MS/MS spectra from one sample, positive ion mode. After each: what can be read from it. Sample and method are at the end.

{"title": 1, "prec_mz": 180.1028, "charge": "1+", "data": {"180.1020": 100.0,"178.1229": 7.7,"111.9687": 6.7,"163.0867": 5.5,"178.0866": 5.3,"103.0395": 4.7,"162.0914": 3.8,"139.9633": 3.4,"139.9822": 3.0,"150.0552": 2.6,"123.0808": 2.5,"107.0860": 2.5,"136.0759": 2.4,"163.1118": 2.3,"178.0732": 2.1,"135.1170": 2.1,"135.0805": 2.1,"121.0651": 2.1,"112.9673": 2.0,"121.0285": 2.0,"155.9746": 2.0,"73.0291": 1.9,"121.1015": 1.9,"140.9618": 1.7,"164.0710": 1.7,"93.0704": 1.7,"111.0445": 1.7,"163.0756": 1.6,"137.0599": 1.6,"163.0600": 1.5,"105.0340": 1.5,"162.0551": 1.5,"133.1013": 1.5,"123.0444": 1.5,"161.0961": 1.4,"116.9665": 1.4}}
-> Ion C10H14NO2+, likely [M+H]+ of C10H13NO2; structure open. Retention 103 s.

{"title": 2, "prec_mz": 192.1241, "charge": "1+", "data": {"99.0445": [100.0, "C5H7O2+"],"65.0393": [86.5, "C5H5+"],"93.0340": [64.2, "C6H5O+"],"129.0104": 63.9,"192.1229": [63.7, "C8H18NO4+ precursor"],"160.0970": [34.2, "C7H14NO3+"],"74.0607": [31.3, "C3H8NO+"],"118.0866": [29.5, "C5H12NO2+"],"143.0704": [27.3, "C7H11O3+"],"60.0451": [25.9, "C2H6NO+"],"190.1229": 24.5,"113.0601": [20.8, "C6H9O2+"],"104.0710": [20.2, "C4H10NO2+"],"99.0001": 19.1,"131.0074": 18.2,"71.0499": [17.5, "C4H7O+"],"97.0653": [17.5, "C6H9O+"],"84.0450": [14.3, "C4H6NO+"],"111.0444": [13.8, "C6H7O2+"],"133.0650": 11.6,"167.9773": 11.1,"98.0606": [10.8, "C5H8NO+"],"87.0445": [10.6, "C4H7O2+"],"123.9647": 10.6,"142.0863": [9.4, "C7H12NO2+"],"120.0448": 9.1,"85.0654": [8.8, "C5H9O+"],"131.0703": [8.8, "C6H11O3+"],"130.0866": [8.5, "C6H12NO2+"],"59.0499": [8.3, "C3H7O+"],"113.0424": 8.1,"128.0708": [8.0, "C6H10NO2+"],"86.0606": [7.2, "C4H8NO+"],"135.0441": 7.0,"119.0495": 7.0,"190.1438": 6.9}}
-> Ion C8H18NO4+, likely [M+H]+ of C8H17NO4; structure open. (p = 0.83). Retention 104 s.

{"title": 3, "prec_mz": 176.0925, "charge": "1+", "data": {"116.0709": [100.0, "C5H10NO2+"],"84.0450": [91.8, "C4H6NO+"],"144.0657": [75.5, "C6H10NO3+"],"176.0919": [20.9, "C7H14NO4+ precursor"],"159.0653": [16.0, "C7H11O4+"],"158.0813": [13.8, "C7H12NO3+"],"106.9924": 9.6,"149.0236": 6.5,"158.0029": 6.5,"56.0502": [6.1, "C3H6N+"],"145.0689": 5.2,"128.9510": 5.1,"117.0743": 4.5,"98.0606": 3.6,"85.0484": 3.4,"125.0028": 3.1,"127.0393": 2.6,"135.9456": 1.9,"174.1489": 1.5,"158.9614": 1.4,"115.0757": 1.4,"160.0687": 1.3,"99.0446": 1.3,"117.9353": 1.1,"78.9978": 1.1}}
-> Tentatively dimethyl 2-aminopentanedioate, COC(=O)CCC(N)C(=O)OC (C7H13NO4, [M+H]+). Class: Carboxylic acids and derivatives. (p = 0.56). Retention 100 s.
Chance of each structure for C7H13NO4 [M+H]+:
dimethyl 2-aminopentanedioate, COC(=O)CCC(N)C(=O)OC: 0.56
none of these: 0.44

{"title": 4, "prec_mz": 206.1185, "charge": "1+", "data": {"206.1178": [100.0, "C12H16NO2+ precursor"],"98.0606": [19.3, "C5H8NO+"],"174.1127": 15.0,"142.0864": [13.2, "C7H12NO2+"],"115.0393": 12.5,"111.0445": [12.2, "C6H7O2+"],"184.9695": 10.2,"142.9896": 9.2,"116.0709": [8.5, "C5H10NO2+"],"143.0705": 8.3,"156.0656": 8.0,"149.0235": 5.3,"83.0498": [4.6, "C5H7O+"],"107.0132": 4.1,"75.0447": [4.0, "C3H7O2+"],"114.0553": [4.0, "C5H8NO2+"],"113.0600": [3.5, "C6H9O2+"],"87.0447": [3.2, "C4H7O2+"],"74.0607": [3.1, "C3H8NO+"],"84.0814": [3.0, "C5H10N+"],"144.9867": 2.9,"204.1239": 2.7,"101.0602": [2.5, "C5H9O2+"],"204.1384": 2.3,"115.0757": [2.2, "C6H11O2+"],"163.9402": 2.2,"88.0763": [2.2, "C4H10NO+"],"126.0552": [2.1, "C6H8NO2+"],"84.0450": [1.9, "C4H6NO+"],"61.0114": 1.6,"125.0237": 1.6,"175.1162": 1.6,"73.0655": [1.6, "C4H9O+"],"174.0763": 1.5,"86.0607": [1.4, "C4H8NO+"],"97.0289": [1.4, "C5H5O2+"]}}
-> Best ion formula, uncertain: C12H16NO2+. This spectrum alone may not be enough to confirm it. (p = 0.81). Retention 100 s.

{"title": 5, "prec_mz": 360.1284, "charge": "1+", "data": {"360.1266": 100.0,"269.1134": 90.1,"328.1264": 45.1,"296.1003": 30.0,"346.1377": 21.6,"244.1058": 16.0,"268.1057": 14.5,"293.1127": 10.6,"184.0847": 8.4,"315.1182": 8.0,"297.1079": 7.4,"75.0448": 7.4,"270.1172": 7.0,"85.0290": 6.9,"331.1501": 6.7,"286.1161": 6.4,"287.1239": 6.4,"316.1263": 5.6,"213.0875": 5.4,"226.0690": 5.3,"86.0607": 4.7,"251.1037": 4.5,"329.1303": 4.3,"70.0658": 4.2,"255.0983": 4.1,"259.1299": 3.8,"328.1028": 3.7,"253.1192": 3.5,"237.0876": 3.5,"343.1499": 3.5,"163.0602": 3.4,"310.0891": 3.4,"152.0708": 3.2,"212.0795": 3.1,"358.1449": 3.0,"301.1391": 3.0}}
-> Small ions: 86.0607 C4H8NO+, 85.0290 C4H5O2+, 75.0448 C3H7O2+. No formula scored well. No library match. Retention 102 s.

{"title": 6, "prec_mz": 206.1396, "charge": "1+", "data": {"98.0605": [100.0, "C5H8NO+"],"156.0656": 93.2,"206.1386": [91.8, "C9H20NO4+ precursor"],"174.1126": [80.8, "C8H16NO3+"],"142.9896": 71.8,"142.0864": [67.7, "C7H12NO2+"],"184.9694": 66.5,"115.0393": 65.2,"111.0444": [63.6, "C6H7O2+"],"114.0553": 44.9,"143.0704": [38.7, "C7H11O3+"],"116.0709": [36.8, "C5H10NO2+"],"149.0235": 35.2,"107.0132": 32.3,"113.0600": [26.0, "C6H9O2+"],"83.0497": [25.6, "C5H7O+"],"75.0447": [24.7, "C3H7O2+"],"126.0552": [22.5, "C6H8NO2+"],"74.0607": [22.4, "C3H8NO+"],"144.9865": 19.6,"174.0762": 17.8,"97.0289": [17.1, "C5H5O2+"],"84.0814": [16.7, "C5H10N+"],"87.0446": [15.5, "C4H7O2+"],"61.0114": 14.0,"204.1238": 14.0,"84.0450": [13.9, "C4H6NO+"],"163.9403": 13.7,"125.0236": 13.5,"73.0654": [11.8, "C4H9O+"],"114.9949": 11.8,"101.0602": [11.8, "C5H9O2+"],"88.0762": [10.8, "C4H10NO+"],"115.0758": [9.9, "C6H11O2+"],"204.1383": 9.8,"138.0550": 9.0}}
-> Ion C9H20NO4+, likely [M+H]+ of C9H19NO4; structure open. (p = 0.82). Retention 101 s.

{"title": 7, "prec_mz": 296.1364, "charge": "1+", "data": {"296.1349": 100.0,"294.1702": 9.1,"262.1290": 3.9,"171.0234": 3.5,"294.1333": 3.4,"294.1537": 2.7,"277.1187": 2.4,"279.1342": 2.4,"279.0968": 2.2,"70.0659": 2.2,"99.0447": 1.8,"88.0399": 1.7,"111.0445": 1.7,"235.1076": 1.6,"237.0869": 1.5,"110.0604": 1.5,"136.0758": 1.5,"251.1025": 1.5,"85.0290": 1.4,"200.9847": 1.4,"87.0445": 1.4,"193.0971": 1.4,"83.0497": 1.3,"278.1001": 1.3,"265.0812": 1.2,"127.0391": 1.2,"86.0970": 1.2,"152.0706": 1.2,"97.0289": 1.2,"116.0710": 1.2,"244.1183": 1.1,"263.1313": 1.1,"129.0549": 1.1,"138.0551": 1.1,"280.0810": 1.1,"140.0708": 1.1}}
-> Best ion formula, uncertain: C11H22NO8+. This ion alone may not settle the call. Retention 100 s.

{"title": 8, "prec_mz": 228.0854, "charge": "1+", "data": {"228.0848": [100.0, "C8H15NNaO5+ precursor"],"226.1442": 26.2,"177.0759": [18.7, "C7H13O5+"],"90.9772": 14.5,"168.1021": 14.2,"159.0655": [14.1, "C7H11O4+"],"226.1077": 14.1,"127.0392": [13.8, "C6H7O3+"],"97.0289": [13.4, "C5H5O2+"],"163.9403": 13.3,"226.1583": 12.1,"99.0446": [11.6, "C5H7O2+"],"152.0708": [10.1, "C8H10NO2+"],"115.0393": [9.9, "C5H7O3+"],"85.0290": [9.0, "C4H5O2+"],"208.0972": 8.8,"210.1127": 7.8,"168.0659": [7.8, "C8H10NO3+"],"110.0604": [7.4, "C6H8NO+"],"126.0553": [7.3, "C6H8NO2+"],"226.1798": 7.2,"136.0757": [7.0, "C8H10NO+"],"169.0976": 7.0,"87.0447": [6.7, "C4H7O2+"],"148.0760": 6.5,"151.0392": [6.5, "C8H7O3+"],"150.0914": 6.4,"81.0342": [6.3, "C5H5O+"],"123.0445": [6.2, "C7H7O2+"],"139.0390": [6.0, "C7H7O3+"],"122.0968": 5.9,"182.1178": 5.8,"111.0444": [5.8, "C6H7O2+"],"128.0709": [5.7, "C6H10NO2+"],"95.0497": [5.5, "C6H7O+"],"125.0237": [5.5, "C6H5O3+"]}}
-> Ion C8H15NNaO5+, likely [M+Na]+ of C8H15NO5; structure open. This ion alone may not settle the call. (p = 0.71). Retention 104 s.

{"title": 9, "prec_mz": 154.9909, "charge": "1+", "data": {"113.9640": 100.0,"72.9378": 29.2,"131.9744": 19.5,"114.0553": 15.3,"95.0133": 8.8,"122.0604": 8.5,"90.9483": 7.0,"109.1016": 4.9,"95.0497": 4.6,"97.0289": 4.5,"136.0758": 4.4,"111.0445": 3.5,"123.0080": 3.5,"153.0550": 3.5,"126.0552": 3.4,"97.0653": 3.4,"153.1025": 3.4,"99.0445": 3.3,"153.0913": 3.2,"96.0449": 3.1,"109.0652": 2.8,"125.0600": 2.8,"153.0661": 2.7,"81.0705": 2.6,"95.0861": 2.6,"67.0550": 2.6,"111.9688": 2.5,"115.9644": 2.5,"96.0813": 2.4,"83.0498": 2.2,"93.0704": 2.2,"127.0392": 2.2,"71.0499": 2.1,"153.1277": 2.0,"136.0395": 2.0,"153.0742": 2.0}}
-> Reads as iron adduct ion (FeC4H7N2O+). (p = 0.96). Retention 99 s.

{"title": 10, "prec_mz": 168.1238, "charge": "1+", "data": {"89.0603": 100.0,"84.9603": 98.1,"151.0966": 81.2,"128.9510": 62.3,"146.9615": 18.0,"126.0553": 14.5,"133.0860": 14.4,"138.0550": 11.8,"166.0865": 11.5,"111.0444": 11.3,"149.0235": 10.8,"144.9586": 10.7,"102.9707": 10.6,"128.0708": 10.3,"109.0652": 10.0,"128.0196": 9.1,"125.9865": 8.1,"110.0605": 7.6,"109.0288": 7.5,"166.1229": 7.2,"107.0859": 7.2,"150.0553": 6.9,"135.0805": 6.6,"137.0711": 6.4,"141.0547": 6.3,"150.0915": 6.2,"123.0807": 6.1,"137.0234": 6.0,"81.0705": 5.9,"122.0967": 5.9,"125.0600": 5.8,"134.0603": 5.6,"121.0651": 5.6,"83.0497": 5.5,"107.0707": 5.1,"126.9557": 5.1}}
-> Ion C6H18NO4+, likely [M+NH4]+ of C6H14O4; structure open. Retention 100 s.

{"title": 11, "prec_mz": 259.1662, "charge": "1+", "data": {"259.1653": [100.0, "C12H23N2O4+ precursor"],"172.0970": [13.7, "C8H14NO3+"],"86.0606": [7.3, "C4H8NO+"],"214.1077": [6.1, "C10H16NO4+"],"70.0659": [5.1, "C4H8N+"],"84.0814": [4.6, "C5H10N+"],"86.0970": [4.6, "C5H12N+"],"152.0708": 4.2,"102.0555": [3.9, "C4H8NO2+"],"200.0919": [3.9, "C9H14NO4+"],"187.1077": [3.6, "C8H15N2O3+"],"140.0708": [3.3, "C7H10NO2+"],"242.1026": 2.9,"182.0815": [2.9, "C9H12NO3+"],"116.0710": [2.9, "C5H10NO2+"],"84.0450": [2.5, "C4H6NO+"],"154.0863": [2.5, "C8H12NO2+"],"98.0606": [2.5, "C5H8NO+"],"128.0709": [2.4, "C6H10NO2+"],"130.0865": [2.3, "C6H12NO2+"],"241.1177": 2.3,"138.0551": [2.2, "C7H8NO2+"],"58.0659": [2.2, "C3H8N+"],"186.0764": [2.2, "C8H12NO4+"],"171.0232": 2.2,"111.0444": [2.1, "C6H7O2+"],"168.0657": 2.0,"99.0445": [2.0, "C5H7O2+"],"126.0552": [2.0, "C6H8NO2+"],"234.9518": 2.0,"160.0971": [2.0, "C7H14NO3+"],"240.1231": 1.9,"140.9593": 1.9,"110.0605": [1.8, "C6H8NO+"],"224.0918": 1.8,"257.1479": 1.8}}
-> Best ion formula, uncertain: C12H23N2O4+. (p = 0.82). Retention 99 s.

{"title": 12, "prec_mz": 250.1296, "charge": "1+", "data": {"138.0551": [100.0, "C7H8NO2+"],"126.0552": [50.7, "C6H8NO2+"],"186.0763": [42.0, "C8H12NO4+"],"162.0762": [41.7, "C6H12NO4+"],"168.0657": [34.3, "C8H10NO3+"],"144.0657": [31.3, "C6H10NO3+"],"161.0962": 29.7,"218.1025": [26.9, "C9H16NO5+"],"248.1275": 26.9,"102.0555": [22.1, "C4H8NO2+"],"250.1291": [18.2, "C10H20NO6+ precursor"],"60.0451": [14.8, "C2H6NO+"],"84.0450": [14.5, "C4H6NO+"],"248.1648": 14.1,"233.0926": 9.9,"98.0606": [9.6, "C5H8NO+"],"111.0445": [9.1, "C6H7O2+"],"96.0449": [8.6, "C5H6NO+"],"200.0918": [8.0, "C9H14NO4+"],"97.0289": [7.7, "C5H5O2+"],"128.0709": [7.6, "C6H10NO2+"],"182.0814": [7.5, "C9H12NO3+"],"127.0391": [7.0, "C6H7O3+"],"140.0706": [6.9, "C7H10NO2+"],"157.0607": 6.9,"139.0584": 6.7,"232.0971": 6.6,"180.1022": 6.6,"208.9440": 6.3,"232.1183": [6.2, "C10H18NO5+"],"95.0497": [6.2, "C6H7O+"],"85.0290": [6.1, "C4H5O2+"],"171.0231": 6.0,"232.1336": 6.0,"248.1132": 6.0,"83.0497": [5.7, "C5H7O+"]}}
-> Ion C10H20NO6+, likely [M+H]+ of C10H19NO6; structure open. Class: Organooxygen compounds. (p = 0.89). Retention 100 s.

{"title": 13, "prec_mz": 206.1035, "charge": "1+", "data": {"156.0656": [100.0, "C7H10NO3+"],"114.0553": [47.9, "C5H8NO2+"],"142.9896": 33.2,"126.0553": [27.0, "C6H8NO2+"],"174.1128": 26.5,"184.9695": 25.2,"98.0606": [24.4, "C5H8NO+"],"149.0236": 19.4,"111.0445": [17.3, "C6H7O2+"],"97.0290": [17.3, "C5H5O2+"],"142.0865": [16.9, "C7H12NO2+"],"107.0132": 16.0,"174.0764": [15.7, "C7H12NO4+"],"115.0394": [14.0, "C5H7O3+"],"143.0705": [11.7, "C7H11O3+"],"84.0451": [10.8, "C4H6NO+"],"144.9866": 10.4,"204.1025": 9.7,"204.1384": 9.7,"116.0710": [9.6, "C5H10NO2+"],"138.0551": [9.5, "C7H8NO2+"],"83.0498": [9.4, "C5H7O+"],"204.1237": 9.1,"144.0659": [8.4, "C6H10NO3+"],"125.0236": [7.5, "C6H5O3+"],"96.0449": [7.4, "C5H6NO+"],"61.0114": 7.0,"163.9405": 6.8,"74.0607": [6.7, "C3H8NO+"],"60.0452": [6.6, "C2H6NO+"],"87.0446": [6.5, "C4H7O2+"],"75.0448": [6.4, "C3H7O2+"],"114.9949": 6.1,"113.0602": [5.6, "C6H9O2+"],"157.0691": 5.4,"128.0708": [5.4, "C6H10NO2+"]}}
-> Best ion formula, uncertain: C8H16NO5+. (p = 0.66). Retention 102 s.
Chance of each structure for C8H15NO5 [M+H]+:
COC1OC(CO)C(O)C1NC(C)=O: 0.15
2-(Acetylamino)-2,6-Dideoxy-Alpha-Galactopyranose, CC(=O)NC1C(O)OC(C)C(O)C1O: 0.12
N-(3,5-dihydroxy-2-methoxyoxan-4-yl)acetamide, COC1OCC(O)C(NC(C)=O)C1O: 0.05
none of these: 0.68

{"title": 14, "prec_mz": 217.1193, "charge": "1+", "data": {"130.0865": [100.0, "C6H12NO2+"],"138.0551": [90.6, "C7H8NO2+"],"217.1183": [44.2, "C9H17N2O4+ precursor"],"126.0552": [43.1, "C6H8NO2+"],"144.0657": [28.2, "C6H10NO3+"],"168.0656": [20.0, "C8H10NO3+"],"60.0451": [19.6, "C2H6NO+"],"111.0444": [18.4, "C6H7O2+"],"155.0704": [18.1, "C8H11O3+"],"70.0658": [17.7, "C4H8N+"],"84.0450": [17.6, "C4H6NO+"],"186.0763": [16.8, "C8H12NO4+"],"173.0810": [14.9, "C8H13O4+"],"88.0763": [13.1, "C4H10NO+"],"98.0606": [11.4, "C5H8NO+"],"162.0760": [10.9, "C6H12NO4+"],"128.0709": [9.4, "C6H10NO2+"],"140.0707": [8.7, "C7H10NO2+"],"102.0555": [8.6, "C4H8NO2+"],"215.1386": 8.5,"142.1227": [8.3, "C8H16NO+"],"96.0449": [8.2, "C5H6NO+"],"142.0865": [8.1, "C7H12NO2+"],"173.1286": [8.1, "C8H17N2O2+"],"158.0813": [8.0, "C7H12NO3+"],"99.0445": [7.8, "C5H7O2+"],"127.0505": [7.5, "C5H7N2O2+"],"144.9584": 7.4,"185.0922": [7.1, "C8H13N2O3+"],"200.0919": [6.9, "C9H14NO4+"],"156.0656": [6.8, "C7H10NO3+"],"116.0710": [6.5, "C5H10NO2+"],"215.0890": 6.2,"114.0553": [6.1, "C5H8NO2+"],"131.0900": 6.1,"83.0498": [5.5, "C5H7O+"]}}
-> Best ion formula, uncertain: C9H17N2O4+. (p = 0.84). Retention 101 s.

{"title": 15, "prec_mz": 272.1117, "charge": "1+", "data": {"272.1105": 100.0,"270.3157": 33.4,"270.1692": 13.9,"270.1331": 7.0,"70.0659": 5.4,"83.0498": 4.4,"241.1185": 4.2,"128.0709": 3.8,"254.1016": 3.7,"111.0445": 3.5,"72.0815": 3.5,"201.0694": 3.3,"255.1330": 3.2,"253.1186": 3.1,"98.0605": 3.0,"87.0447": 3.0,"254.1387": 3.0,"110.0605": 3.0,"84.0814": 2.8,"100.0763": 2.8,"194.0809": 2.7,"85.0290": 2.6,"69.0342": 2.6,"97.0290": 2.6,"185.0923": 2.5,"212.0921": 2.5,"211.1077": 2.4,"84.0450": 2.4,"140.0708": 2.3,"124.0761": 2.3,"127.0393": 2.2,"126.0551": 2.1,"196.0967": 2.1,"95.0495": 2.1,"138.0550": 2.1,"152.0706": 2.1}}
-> Composition C10H19NNaO6+; not identified further. This ion alone may not settle the call. Retention 101 s.

{"title": 16, "prec_mz": 201.1244, "charge": "1+", "data": {"70.0658": [100.0, "C4H8N+"],"128.9510": 49.0,"201.1230": [33.2, "C9H17N2O3+ precursor"],"158.9615": 23.6,"135.9455": 15.5,"128.0709": [15.2, "C6H10NO2+"],"182.1177": 14.2,"84.0450": [10.6, "C4H6NO+"],"142.0864": [10.2, "C7H12NO2+"],"146.9615": 10.1,"150.0916": 8.4,"111.0444": [7.5, "C6H7O2+"],"88.9690": 7.4,"144.9584": 7.1,"126.0553": [6.5, "C6H8NO2+"],"141.0547": [6.5, "C7H9O3+"],"83.0498": [6.4, "C5H7O+"],"141.9587": 5.6,"90.0555": [5.4, "C3H8NO2+"],"86.0970": [5.4, "C5H12N+"],"169.0973": [5.4, "C8H13N2O2+"],"55.9352": 5.0,"146.9739": 4.9,"159.9697": 4.9,"140.0707": [4.6, "C7H10NO2+"],"114.0552": [4.5, "C5H8NO2+"],"99.0445": [4.5, "C5H7O2+"],"182.0817": 4.5,"184.0970": [4.4, "C9H14NO3+"],"110.0604": [4.4, "C6H8NO+"],"177.9566": 4.3,"145.0495": 4.3,"155.9748": 4.3,"168.1021": 4.1,"141.0482": 4.0,"131.9745": 3.8}}
-> Best ion formula, uncertain: C9H17N2O3+. This spectrum alone may not be enough to confirm it. (p = 0.79). Retention 104 s.

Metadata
Listed for the study as a whole: Synechococcus, environmental samples
Acquired on: Q Exactive HF-X
Preparation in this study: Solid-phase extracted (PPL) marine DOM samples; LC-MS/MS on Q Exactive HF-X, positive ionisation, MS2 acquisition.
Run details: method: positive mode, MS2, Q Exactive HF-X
Dataset: DOM Interlab-LCMS 2021 - lab 18
